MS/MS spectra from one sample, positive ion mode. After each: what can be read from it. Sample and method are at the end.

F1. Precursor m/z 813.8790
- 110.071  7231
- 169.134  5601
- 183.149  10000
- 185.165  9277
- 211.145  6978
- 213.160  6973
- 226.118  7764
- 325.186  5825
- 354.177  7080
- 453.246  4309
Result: Fragments with one fitting formula: 169.134 C9H17N2O+, 110.071 C5H8N3+. Formula: undetermined. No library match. Retention time: 4.6 min.

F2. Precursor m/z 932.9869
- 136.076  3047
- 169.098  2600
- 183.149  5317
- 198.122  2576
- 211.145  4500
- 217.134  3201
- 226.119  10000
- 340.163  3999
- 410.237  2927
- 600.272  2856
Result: Fragments with one fitting formula: 136.076 C8H10NO+. Formula: undetermined. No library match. Retention time: 4.9 min.

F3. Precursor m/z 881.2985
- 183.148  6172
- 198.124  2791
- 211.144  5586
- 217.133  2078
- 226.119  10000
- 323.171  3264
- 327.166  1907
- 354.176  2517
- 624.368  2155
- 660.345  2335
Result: Formula: undetermined. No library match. Retention time: 5.0 min.

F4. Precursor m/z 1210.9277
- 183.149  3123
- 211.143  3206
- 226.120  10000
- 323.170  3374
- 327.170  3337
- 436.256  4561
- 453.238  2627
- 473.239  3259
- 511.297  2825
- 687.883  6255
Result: Formula: undetermined. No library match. Retention time: 4.9 min.

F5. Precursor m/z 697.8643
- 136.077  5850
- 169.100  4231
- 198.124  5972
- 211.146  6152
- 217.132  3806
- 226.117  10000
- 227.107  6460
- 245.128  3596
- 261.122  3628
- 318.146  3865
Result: Fragments with one fitting formula: 136.077 C8H10NO+. Formula: undetermined. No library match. Retention time: 4.7 min.

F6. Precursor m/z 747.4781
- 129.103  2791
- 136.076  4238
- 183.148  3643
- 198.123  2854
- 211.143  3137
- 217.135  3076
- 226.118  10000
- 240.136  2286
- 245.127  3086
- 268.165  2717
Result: Fragments with one fitting formula: 129.103 C6H13N2O+. Formula: undetermined. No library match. Retention time: 4.7 min.

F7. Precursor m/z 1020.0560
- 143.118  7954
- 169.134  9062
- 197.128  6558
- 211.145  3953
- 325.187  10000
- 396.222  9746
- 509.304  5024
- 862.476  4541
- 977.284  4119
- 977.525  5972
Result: Fragments with one fitting formula: 143.118 C7H15N2O+. Formula: undetermined. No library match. Retention time: 4.6 min.

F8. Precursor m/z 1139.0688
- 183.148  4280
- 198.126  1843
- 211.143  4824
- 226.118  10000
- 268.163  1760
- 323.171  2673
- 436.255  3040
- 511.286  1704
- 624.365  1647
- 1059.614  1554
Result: Formula: undetermined. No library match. Retention time: 5.0 min.

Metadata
Organism: Homo sapiens
MS platform: maXis
Run details: material: breast milk; clinical group: healthy; method: positive ESI, C18 RP-UPLC, maXis Impact, 5 uL injection; extract: methanol-water (4:1)
Accession: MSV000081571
